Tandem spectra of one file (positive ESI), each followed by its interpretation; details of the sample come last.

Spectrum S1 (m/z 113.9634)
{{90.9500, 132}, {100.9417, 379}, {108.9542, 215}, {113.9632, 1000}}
Reads as iron adduct ion (FeC2H4NO+). A better scan would help confirm this. Confidence 0.94. Retention time: 5.2 min.

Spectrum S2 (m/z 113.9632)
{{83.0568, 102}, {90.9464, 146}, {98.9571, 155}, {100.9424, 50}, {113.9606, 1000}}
Likely inorganic or metal-containing ion. Confidence 0.65. Retention time: 5.3 min.

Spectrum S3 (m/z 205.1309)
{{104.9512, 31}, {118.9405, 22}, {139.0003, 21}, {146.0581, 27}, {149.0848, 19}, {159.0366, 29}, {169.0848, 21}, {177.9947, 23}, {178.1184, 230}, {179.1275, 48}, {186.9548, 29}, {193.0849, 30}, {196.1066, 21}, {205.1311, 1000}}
Ion formula C10H18N2NaO+; adduct and structure open. A better scan would help confirm this. Retention time: 3.8 min.

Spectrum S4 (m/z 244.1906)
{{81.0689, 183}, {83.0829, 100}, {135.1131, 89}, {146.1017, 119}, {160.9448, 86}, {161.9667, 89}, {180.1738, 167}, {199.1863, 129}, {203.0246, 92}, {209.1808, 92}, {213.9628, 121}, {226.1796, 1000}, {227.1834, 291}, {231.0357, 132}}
Tentatively N-Undecanoylglycine, CCCCCCCCCCC(=O)NCC(=O)O or a related isomer (C13H25NO3, [M+H]+). Confidence 0.57. Retention time: 5.1 min.
Peak formulas, by exact mass: m/z 81.0689 C6H9+ | m/z 180.1738 C12H22N+ (CH2O2 + H2O lost) | m/z 226.1796 C13H24NO2+ (H2O lost)
Structure candidates for C13H25NO3 [M+H]+, most likely first: N-Undecanoylglycine, CCCCCCCCCCC(=O)NCC(=O)O: 43% | not listed: 57%

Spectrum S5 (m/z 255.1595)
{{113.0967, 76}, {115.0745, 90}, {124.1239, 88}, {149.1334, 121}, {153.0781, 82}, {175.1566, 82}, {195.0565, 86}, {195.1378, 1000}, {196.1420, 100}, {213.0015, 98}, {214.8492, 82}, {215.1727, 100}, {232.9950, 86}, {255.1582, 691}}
Tentative composition C14H23O4+. Confidence 0.65. Retention time: 5.7 min.
Peak formulas, by exact mass: m/z 113.0967 C7H13O+ | m/z 115.0745 C6H11O2+ | m/z 149.1334 C11H17+ | m/z 195.1378 C12H19O2+ (C2H4O2 lost) | m/z 255.1582 C14H23O4+ precursor

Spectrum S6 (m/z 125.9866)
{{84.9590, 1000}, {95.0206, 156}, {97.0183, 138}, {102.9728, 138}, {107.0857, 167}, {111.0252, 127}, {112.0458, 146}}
Tentative composition C3H6Cl2N+. A better scan would help confirm this. Much of the strong signal is not assigned to this ion. Retention time: 5.5 min.

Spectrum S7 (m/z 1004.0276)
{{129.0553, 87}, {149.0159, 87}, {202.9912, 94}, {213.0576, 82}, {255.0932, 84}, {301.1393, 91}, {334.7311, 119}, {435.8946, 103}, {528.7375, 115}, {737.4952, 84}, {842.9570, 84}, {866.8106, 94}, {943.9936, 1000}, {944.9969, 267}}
No formula scored well. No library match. Retention time: 4.0 min.

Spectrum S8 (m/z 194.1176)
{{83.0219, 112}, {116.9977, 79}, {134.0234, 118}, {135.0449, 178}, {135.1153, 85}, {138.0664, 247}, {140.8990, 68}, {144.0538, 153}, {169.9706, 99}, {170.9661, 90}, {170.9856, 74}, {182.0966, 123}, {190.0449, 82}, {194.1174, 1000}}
Tentative composition C11H16NO2+. A better scan would help confirm this. Retention time: 4.8 min.

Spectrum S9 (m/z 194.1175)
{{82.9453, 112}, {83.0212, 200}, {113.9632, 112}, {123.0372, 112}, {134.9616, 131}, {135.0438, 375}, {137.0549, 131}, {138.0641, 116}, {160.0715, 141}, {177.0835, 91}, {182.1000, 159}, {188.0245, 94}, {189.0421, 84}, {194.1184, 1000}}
Tentative composition C11H16NO2+. Retention time: 4.4 min.

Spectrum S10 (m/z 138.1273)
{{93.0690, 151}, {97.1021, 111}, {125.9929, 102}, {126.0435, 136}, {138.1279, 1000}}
Tentative composition C9H16N+. Confidence 0.87. Retention time: 5.3 min.
Peak formulas, by exact mass: m/z 93.0690 C7H9+ (C2H7N lost) | m/z 97.1021 C7H13+ (C2H3N lost) | m/z 138.1279 C9H16N+ precursor

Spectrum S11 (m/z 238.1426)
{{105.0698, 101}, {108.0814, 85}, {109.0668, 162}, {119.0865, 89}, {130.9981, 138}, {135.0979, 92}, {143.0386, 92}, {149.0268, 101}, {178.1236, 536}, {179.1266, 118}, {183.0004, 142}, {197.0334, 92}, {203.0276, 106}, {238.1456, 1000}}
No formula scored well. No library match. Retention time: 5.5 min.

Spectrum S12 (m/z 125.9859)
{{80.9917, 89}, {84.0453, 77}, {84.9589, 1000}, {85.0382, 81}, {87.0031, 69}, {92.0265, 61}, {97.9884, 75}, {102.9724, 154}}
Reads as calcium adduct ion (CaC3H4NO2+). Confidence 0.65. Retention time: 4.3 min.

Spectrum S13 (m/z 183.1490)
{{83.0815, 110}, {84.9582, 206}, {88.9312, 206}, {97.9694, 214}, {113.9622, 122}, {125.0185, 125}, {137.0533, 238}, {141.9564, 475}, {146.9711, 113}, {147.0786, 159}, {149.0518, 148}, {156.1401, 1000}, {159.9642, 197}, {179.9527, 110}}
Ion formula C10H19N2O+; adduct and structure open. A better scan would help confirm this. Much of the strong signal is not assigned to this ion. Retention time: 4.0 min.

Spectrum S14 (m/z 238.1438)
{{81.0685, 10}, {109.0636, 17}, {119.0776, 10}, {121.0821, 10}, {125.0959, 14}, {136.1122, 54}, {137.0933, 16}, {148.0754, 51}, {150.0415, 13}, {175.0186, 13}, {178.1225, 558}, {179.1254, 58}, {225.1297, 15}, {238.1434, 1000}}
Likely formula C13H19NO3 ([M+H]+, ion C13H20NO3+). A better scan would help confirm this. Confidence 0.79. Retention time: 5.5 min.
Peak formulas, by exact mass: m/z 136.1122 C9H14N+ | m/z 148.0754 C9H10NO+ (C4H10O2 lost) | m/z 178.1225 C11H16NO+ (C2H4O2 lost) | m/z 238.1434 C13H20NO3+ precursor

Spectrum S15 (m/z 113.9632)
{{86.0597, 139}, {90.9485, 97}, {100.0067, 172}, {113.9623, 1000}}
Likely inorganic or metal-containing ion. A better scan would help confirm this. Confidence 0.78. Retention time: 5.1 min.

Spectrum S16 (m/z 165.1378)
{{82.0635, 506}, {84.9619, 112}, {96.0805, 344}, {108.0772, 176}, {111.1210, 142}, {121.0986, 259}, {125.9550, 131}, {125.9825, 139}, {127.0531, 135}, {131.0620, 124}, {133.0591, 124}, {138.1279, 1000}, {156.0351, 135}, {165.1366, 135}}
Tentative composition C10H17N2+. A better scan would help confirm this. Much of the strong signal is not assigned to this ion. Retention time: 5.2 min.

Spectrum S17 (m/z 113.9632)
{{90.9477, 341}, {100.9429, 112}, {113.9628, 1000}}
Likely inorganic or metal-containing ion. A better scan would help confirm this. Confidence 0.78. Retention time: 5.2 min.

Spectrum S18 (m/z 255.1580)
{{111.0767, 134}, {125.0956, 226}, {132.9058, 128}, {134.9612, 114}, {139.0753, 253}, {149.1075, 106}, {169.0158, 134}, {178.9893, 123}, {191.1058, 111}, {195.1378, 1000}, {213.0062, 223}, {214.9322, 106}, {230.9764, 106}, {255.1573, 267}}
Tentative composition C14H23O4+. A better scan would help confirm this. Confidence 0.79. Retention time: 5.6 min.
Peak formulas, by exact mass: m/z 125.0956 C8H13O+ | m/z 139.0753 C8H11O2+ | m/z 191.1058 C12H15O2+ (C2H8O2 lost) | m/z 195.1378 C12H19O2+ (C2H4O2 lost) | m/z 255.1573 C14H23O4+ precursor

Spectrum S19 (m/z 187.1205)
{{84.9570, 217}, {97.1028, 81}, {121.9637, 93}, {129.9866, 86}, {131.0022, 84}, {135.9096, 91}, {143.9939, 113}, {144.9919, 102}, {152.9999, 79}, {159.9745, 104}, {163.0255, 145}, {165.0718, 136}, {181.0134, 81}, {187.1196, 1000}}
Tentative composition C10H16N2Na+. This ion alone may not settle the call. Retention time: 5.2 min.

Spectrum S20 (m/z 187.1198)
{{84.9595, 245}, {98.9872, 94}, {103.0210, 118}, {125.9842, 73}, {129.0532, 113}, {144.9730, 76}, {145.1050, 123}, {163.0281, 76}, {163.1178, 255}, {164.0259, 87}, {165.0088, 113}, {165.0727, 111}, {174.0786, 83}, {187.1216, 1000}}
Tentative composition C10H16N2Na+. This ion alone may not settle the call. Retention time: 5.2 min.

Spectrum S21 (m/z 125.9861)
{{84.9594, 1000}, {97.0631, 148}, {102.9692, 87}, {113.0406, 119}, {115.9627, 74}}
Likely inorganic or metal-containing ion. Confidence 0.65. Retention time: 3.8 min.

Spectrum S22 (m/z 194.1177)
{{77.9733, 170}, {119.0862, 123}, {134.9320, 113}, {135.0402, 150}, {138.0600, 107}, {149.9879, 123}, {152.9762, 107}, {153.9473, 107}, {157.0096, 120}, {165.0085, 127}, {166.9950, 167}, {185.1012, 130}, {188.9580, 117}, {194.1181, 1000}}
Tentative composition C11H16NO2+. Much of the strong signal is not assigned to this ion. Retention time: 5.4 min.

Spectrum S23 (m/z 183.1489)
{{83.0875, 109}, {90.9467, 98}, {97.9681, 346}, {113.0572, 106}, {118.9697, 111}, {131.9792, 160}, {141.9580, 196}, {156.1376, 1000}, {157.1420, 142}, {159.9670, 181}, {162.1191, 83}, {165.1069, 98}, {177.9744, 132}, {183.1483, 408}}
Tentative composition C10H19N2O+. Much of the strong signal is not assigned to this ion. Retention time: 4.0 min.

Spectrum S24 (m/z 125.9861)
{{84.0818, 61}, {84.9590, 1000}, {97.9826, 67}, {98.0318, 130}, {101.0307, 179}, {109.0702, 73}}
Likely inorganic or metal-containing ion. A better scan would help confirm this. Confidence 0.66. Retention time: 4.2 min.

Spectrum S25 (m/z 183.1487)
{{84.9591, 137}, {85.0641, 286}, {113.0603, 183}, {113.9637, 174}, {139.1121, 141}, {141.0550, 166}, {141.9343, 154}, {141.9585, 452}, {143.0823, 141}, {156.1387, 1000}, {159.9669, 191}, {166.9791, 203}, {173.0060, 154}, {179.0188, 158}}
Ion formula C10H19N2O+; adduct and structure open. A better scan would help confirm this. Much of the strong signal is not assigned to this ion. Retention time: 4.2 min.

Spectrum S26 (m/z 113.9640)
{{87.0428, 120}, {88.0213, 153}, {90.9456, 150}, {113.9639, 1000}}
Likely inorganic or metal-containing ion. A better scan would help confirm this. Confidence 0.78. Retention time: 4.9 min.

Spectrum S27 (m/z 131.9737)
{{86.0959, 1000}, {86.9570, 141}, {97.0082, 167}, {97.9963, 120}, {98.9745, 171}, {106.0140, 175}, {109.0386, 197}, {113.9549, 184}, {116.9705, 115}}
Reads as iron adduct ion (FeC2H6NO2+). A better scan would help confirm this. Confidence 0.91. Retention time: 4.5 min.

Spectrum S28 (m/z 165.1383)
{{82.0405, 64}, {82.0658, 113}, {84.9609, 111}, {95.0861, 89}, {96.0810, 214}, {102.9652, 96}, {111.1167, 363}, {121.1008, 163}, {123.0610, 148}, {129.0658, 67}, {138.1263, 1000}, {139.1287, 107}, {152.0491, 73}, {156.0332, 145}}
Ion formula C10H17N2+; adduct and structure open. A better scan would help confirm this. Retention time: 5.2 min.

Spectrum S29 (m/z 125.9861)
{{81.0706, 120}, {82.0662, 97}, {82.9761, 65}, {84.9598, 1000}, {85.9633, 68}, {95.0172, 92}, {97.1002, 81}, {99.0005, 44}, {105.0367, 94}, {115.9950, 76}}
Likely inorganic or metal-containing ion. Confidence 0.80. Retention time: 3.9 min.

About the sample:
Mass spectrometer: maXis 4G
Study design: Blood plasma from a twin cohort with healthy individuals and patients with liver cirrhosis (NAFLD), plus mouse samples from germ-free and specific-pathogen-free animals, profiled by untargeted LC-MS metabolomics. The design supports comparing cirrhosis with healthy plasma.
Run type: blank
Dataset: Nobel twin study blood plasma
Keywords: blood, serum, twins, NAFLD, Cirrhosis
